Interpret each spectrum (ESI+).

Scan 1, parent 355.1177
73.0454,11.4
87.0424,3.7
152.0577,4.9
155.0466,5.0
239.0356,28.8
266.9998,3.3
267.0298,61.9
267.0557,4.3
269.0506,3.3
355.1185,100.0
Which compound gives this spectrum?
Likely formula C20H18O6 ([M+H]+, ion C20H19O6+). Estimated probability 0.81. Retention 3.9 min.

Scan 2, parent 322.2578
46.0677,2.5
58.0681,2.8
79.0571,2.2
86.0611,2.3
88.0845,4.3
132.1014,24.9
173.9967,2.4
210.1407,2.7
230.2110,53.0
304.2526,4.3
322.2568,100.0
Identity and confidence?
Formula candidates: C16H36NO5+ (score 0.44, explains 51%). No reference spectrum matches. Retention 3.9 min.

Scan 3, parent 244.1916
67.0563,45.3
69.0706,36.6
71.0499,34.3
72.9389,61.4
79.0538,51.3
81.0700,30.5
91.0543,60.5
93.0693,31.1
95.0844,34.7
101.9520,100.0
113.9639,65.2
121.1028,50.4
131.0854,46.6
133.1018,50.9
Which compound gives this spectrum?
Composition C13H26NO3+; not identified further. A better scan would help confirm this. Retention 3.9 min.

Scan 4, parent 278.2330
58.0653,3.1 <C3H8N+>
72.0816,5.7 <C4H10N+>
74.0622,3.5
81.0703,3.0 <C6H9+>
86.0615,2.9
88.0761,26.6 <C4H10NO+>
104.0714,2.5 <C4H10NO2+>
132.1005,11.8
149.0246,3.8
166.1081,2.9 <C6H16NO4+>
186.1854,45.0 <C11H24NO+>
230.2095,15.6
260.2194,2.9
278.2336,100.0 <precursor>
Which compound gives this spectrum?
Likely formula C14H31NO4 ([M+H]+, ion C14H32NO4+). Likely class: Organonitrogen compounds. Estimated probability 0.90. Retention 3.9 min.
Chance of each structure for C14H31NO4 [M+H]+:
  CCCCCCCC[N+]([O-])(CCO)CCOCCO (in silico): 18%
  3-[2,3-dihydroxypropyl(octyl)amino]propane-1,2-diol, CCCCCCCCN(CC(O)CO)CC(O)CO: 4%
  not listed: 78%

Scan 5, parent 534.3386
110.0715,6.5 <C5H8N3+>
164.1198,4.3 <C11H16O+•>
171.1520,2.9
199.1454,5.8 <C10H19N2O2+>
209.1419,6.0 <C12H19NO2+•>
237.1343,8.8 <C11H17N4O2+>
291.1820,4.1 <C15H23N4O2+>
318.1933,8.2 <C16H24N5O2+>
336.2065,11.3 <C18H28N2O4+•>
364.1976,3.8 <C17H26N5O4+>
407.2719,6.1
435.2761,14.9
506.3466,11.1 <C25H44N7O4+>
534.3370,100.0 <precursor>
Which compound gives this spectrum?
Likely formula C26H43N7O5 ([M+H]+, ion C26H44N7O5+). Estimated probability 0.88. Retention 4.0 min.
Chance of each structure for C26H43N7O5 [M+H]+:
  CC(C)C1NC(=O)C(Cc2cnc[nH]2)NC(=O)C(C(C)C)NC(=O)C(C(C)C)NC(=O)C(C(C)C)NC1=O (in silico): 22%
  not listed: 78%

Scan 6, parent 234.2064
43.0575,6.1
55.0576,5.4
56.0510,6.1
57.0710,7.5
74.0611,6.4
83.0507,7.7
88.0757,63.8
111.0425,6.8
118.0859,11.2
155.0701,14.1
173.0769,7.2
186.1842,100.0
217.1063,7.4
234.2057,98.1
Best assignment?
Composition C12H28NO3+; not identified further. A better scan would help confirm this. Retention 4.0 min.

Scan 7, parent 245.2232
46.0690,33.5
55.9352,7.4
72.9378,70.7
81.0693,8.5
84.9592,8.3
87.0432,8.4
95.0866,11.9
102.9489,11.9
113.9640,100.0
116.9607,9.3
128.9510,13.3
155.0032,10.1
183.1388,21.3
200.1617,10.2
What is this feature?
Small ions: 95.0866 C7H11+, 87.0432 C4H7O2+, 81.0693 C6H9+. No confident formula. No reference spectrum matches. Retention 4.0 min.

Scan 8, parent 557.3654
86.0975,14.1 <C5H12N+>
201.1228,31.6 <C9H17N2O3+>
213.1587,21.0
229.1164,49.2 <C8H15N5O3+•>
310.1700,20.8
328.1872,31.4 <C15H26N3O5+>
395.2650,20.0 <C20H35N4O4+>
423.2559,36.0 <C16H35N6O7+>
441.2722,33.4 <C21H37N4O6+>
512.3443,16.7 <C25H46N5O6+>
522.3203,31.4
539.3542,21.3 <C26H47N6O6+>
540.3428,28.7 <C26H46N5O7+>
557.3653,100.0 <precursor>
Identity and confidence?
Tentative composition C26H49N6O7+. Estimated probability 0.51. Retention 4.0 min.

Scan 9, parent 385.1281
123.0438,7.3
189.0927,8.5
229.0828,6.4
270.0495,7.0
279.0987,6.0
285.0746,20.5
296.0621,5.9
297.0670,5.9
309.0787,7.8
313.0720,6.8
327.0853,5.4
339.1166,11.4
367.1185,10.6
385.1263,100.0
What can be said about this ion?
Neutral losses: H2O to 367.1185. No confident formula. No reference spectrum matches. Retention 4.1 min.

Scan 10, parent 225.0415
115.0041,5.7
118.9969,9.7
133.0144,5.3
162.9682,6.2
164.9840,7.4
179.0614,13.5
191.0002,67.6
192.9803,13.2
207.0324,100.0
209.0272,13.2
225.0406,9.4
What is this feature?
Reads as siloxane background ion. Estimated probability 0.95. Retention 4.1 min.

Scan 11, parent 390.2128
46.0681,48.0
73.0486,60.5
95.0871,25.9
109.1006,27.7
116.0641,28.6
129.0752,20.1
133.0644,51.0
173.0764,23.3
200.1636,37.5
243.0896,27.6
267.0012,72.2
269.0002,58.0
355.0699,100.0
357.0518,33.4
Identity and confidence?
Small ions: 109.1006 C8H13+. No confident formula. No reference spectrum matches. Retention 4.1 min.

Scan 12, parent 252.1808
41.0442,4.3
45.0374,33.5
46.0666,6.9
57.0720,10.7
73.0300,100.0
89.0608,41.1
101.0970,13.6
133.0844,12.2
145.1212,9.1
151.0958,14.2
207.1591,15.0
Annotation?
Composition C11H26NO5+; not identified further. This ion alone may not settle the call. Some main peaks are unassigned, so the spectrum may be mixed. Retention 4.1 min.

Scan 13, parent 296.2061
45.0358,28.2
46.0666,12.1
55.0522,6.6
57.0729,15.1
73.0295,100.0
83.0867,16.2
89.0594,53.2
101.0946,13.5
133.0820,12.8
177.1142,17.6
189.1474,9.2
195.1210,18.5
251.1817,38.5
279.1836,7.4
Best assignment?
Small ions: 89.0594 C4H9O2+, 83.0867 C6H11+, 73.0295 C3H5O2+. No confident formula. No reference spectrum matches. Retention 4.2 min.

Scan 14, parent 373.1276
137.0270,19.4
193.0860,12.6 <C11H13O3+>
208.0706,8.7
271.0591,12.4 <C15H11O5+>
297.0760,35.0 <C17H13O5+>
325.0757,46.0
327.1229,61.0 <C19H19O5+>
328.0652,12.3
343.0797,44.5 <C18H15O7+>
343.1030,11.2
357.0620,14.2
357.0933,8.5
358.1083,8.6
373.1283,100.0 <precursor>
What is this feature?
Tentatively Tangeritin, COc1ccc(-c2cc(=O)c3c(OC)c(OC)c(OC)c(OC)c3o2)cc1 or a related isomer (C20H20O7, [M+H]+). Likely class: Flavonoids. Estimated probability 0.55. Retention 4.2 min.
Chance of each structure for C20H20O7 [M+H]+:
  Tangeritin, COc1ccc(-c2cc(=O)c3c(OC)c(OC)c(OC)c(OC)c3o2)cc1: 25%
  Auranetin, COc1ccc(-c2oc3c(OC)c(OC)c(OC)cc3c(=O)c2OC)cc1: 8%
  7,8,3',4',5'-pentamethoxyflavone, COc1cc(-c2cc(=O)c3ccc(OC)c(OC)c3o2)cc(OC)c1OC: 4%
  not listed: 63%

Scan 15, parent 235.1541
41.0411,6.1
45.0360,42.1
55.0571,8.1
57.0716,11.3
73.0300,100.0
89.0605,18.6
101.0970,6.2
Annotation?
Tentative composition C11H23O5+. This ion alone may not settle the call. Some main peaks are unassigned, so the spectrum may be mixed. Retention 4.2 min.

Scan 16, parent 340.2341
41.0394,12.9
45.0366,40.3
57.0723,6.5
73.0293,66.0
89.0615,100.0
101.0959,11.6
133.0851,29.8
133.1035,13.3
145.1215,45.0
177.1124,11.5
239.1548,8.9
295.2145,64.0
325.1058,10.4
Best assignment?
Neutral losses: CH3NO to 295.2145. Small ions: 73.0293 C3H5O2+, 41.0394 C3H5+. No confident formula. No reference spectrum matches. Retention 4.2 min.

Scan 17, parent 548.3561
110.0704,10.6 <C5H8N3+>
178.1351,5.1
223.1506,6.1 <C6H19N6O3+>
237.1381,5.5 <C16H17N2+>
312.2351,4.0 <C10H30N7O4+>
332.2122,12.9
336.2089,4.2
350.2103,8.3 <C20H30O5+•>
404.2567,3.8 <C22H34N3O4+>
435.2623,5.6 <C22H35N4O5+>
449.2840,10.5
503.3295,4.8
520.3633,10.5 <C26H46N7O4+>
548.3568,100.0 <precursor>
Best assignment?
Tentative composition C27H46N7O5+. Estimated probability 0.60. Retention 4.2 min.

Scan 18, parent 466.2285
69.0345,90.9 <C4H5O+>
81.0703,26.3 <C6H9+>
85.0285,35.1 <C4H5O2+>
87.0449,50.2 <C4H7O2+>
105.0514,27.0
115.0375,40.8
137.1341,60.0
155.0704,100.0 <C8H11O3+>
173.0783,48.1
191.0950,38.4 <C11H13NO2+•>
259.1147,65.9
345.1423,40.8 <C15H23NO8+•>
381.1945,22.9
431.2219,30.4
What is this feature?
Composition C20H36NO11+; not identified further. Likely class: Carboxylic acids and derivatives. A better scan would help confirm this. Estimated probability 0.97. Retention 4.2 min.

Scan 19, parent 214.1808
43.0215,30.4
55.0572,26.5
67.0552,48.8 <C5H7+>
69.0704,52.8 <C5H9+>
77.0390,20.9 <C6H5+>
81.0717,65.5
91.0558,25.2
93.0698,42.1 <C7H9+>
95.0862,100.0 <C7H11+>
105.0715,21.7
109.1017,41.5 <C8H13+>
151.1490,35.8 <C11H19+>
161.1291,48.7
197.1519,52.0
Best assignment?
Composition C12H24NO2+; not identified further. A better scan would help confirm this. Estimated probability 0.98. Retention 4.3 min.

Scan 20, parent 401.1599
191.0727,11.2
193.0830,4.8
225.0503,7.8
257.0856,4.2
295.0567,8.9
297.0371,7.0
297.0808,4.5
299.0927,21.0 <C17H15O5+>
312.0670,8.7
323.0897,4.2
327.0862,100.0 <C18H15O6+>
383.1149,13.0
383.1544,16.4
Which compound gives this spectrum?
Likely formula C22H24O7 ([M+H]+, ion C22H25O7+). Estimated probability 0.84. Retention 4.3 min.

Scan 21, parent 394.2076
59.0540,13.4
69.0348,100.0
87.0428,30.1
101.0596,12.3 <C5H9O2+>
119.0706,23.7 <C5H11O3+>
155.0702,70.2 <C8H11O3+>
173.0812,38.8 <C8H13O4+>
187.0986,14.3 <C12H13NO+•>
205.1090,27.4 <C12H15NO2+•>
241.1095,13.5
259.1170,32.3 <C12H19O6+>
291.1443,19.2 <C13H23O7+>
291.1591,5.9
377.1890,22.0
Annotation?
Composition C17H32NO9+; not identified further. Likely class: Carboxylic acids and derivatives. Estimated probability 0.97. Retention 4.3 min.

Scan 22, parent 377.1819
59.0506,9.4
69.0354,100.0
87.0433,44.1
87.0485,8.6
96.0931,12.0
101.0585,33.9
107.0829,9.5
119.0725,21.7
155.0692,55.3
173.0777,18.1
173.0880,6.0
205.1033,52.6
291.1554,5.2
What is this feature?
Composition C17H29O9+; not identified further. This ion alone may not settle the call. Some main peaks are unassigned, so the spectrum may be mixed. Retention 4.3 min.

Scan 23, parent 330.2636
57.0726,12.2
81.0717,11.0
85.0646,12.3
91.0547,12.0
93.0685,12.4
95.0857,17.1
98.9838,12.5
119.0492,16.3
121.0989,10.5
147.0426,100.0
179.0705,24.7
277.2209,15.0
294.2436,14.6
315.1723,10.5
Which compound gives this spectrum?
Tentative composition C18H36NO4+. A better scan would help confirm this. Retention 4.3 min.

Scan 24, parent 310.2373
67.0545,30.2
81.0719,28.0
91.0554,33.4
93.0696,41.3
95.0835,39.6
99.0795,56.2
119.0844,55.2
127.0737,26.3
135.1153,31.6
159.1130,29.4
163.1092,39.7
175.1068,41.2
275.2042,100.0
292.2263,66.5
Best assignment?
Composition C18H32NO3+; not identified further. Retention 4.3 min.

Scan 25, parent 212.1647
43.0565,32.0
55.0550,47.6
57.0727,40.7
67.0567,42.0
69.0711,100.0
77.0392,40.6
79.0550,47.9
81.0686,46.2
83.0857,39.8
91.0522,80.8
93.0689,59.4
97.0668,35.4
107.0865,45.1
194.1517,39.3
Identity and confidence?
Composition C12H22NO2+; not identified further. A better scan would help confirm this. Retention 4.4 min.

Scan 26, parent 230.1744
55.0564,32.4
69.0713,46.7
79.0552,25.5 <C6H7+>
81.0709,37.0 <C6H9+>
83.0868,48.9
93.0709,48.7 <C7H9+>
100.0751,19.4 <C5H10NO+>
107.0857,41.0 <C8H11+>
149.1326,66.8 <C11H17+>
166.1576,87.1
167.1435,21.7 <C11H19O+>
184.1705,34.8 <C11H22NO+>
194.1525,100.0
212.1648,78.1 <C12H22NO2+>
Which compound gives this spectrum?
Likely formula C12H23NO3 ([M+H]+, ion C12H24NO3+). Likely class: Fatty Acyls. Estimated probability 0.99. Retention 4.4 min.
Chance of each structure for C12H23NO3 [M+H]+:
  12-amino-12-oxododecanoic acid, NC(=O)CCCCCCCCCCC(=O)O (in silico): 20%
  not listed: 80%

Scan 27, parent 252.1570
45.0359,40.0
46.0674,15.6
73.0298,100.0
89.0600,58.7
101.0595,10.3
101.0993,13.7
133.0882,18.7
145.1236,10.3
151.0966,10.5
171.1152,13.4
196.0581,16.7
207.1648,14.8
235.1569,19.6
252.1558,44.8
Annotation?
Composition C12H23NNaO3+; not identified further. This ion alone may not settle the call. Retention 4.4 min.

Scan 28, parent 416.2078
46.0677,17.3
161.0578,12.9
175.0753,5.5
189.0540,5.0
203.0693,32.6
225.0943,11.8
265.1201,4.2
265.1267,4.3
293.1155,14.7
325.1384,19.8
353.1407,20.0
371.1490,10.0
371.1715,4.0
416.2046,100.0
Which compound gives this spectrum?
Tentative composition C23H30NO6+. Retention 4.5 min.

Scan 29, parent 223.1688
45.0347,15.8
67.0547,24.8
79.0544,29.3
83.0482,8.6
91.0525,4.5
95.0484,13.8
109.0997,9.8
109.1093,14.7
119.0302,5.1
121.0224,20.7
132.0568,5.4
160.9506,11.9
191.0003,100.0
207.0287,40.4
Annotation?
Tentative composition C14H23O2+. A better scan would help confirm this. Some main peaks are unassigned, so the spectrum may be mixed. Retention 4.5 min.

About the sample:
Source given for the study: unidentified soil organisms
Instrument: TripleTOF 5600
Method: positive mode, TripleTOF 5600
Material: soil
Title: Nitrogen deposition soil samples
MassIVE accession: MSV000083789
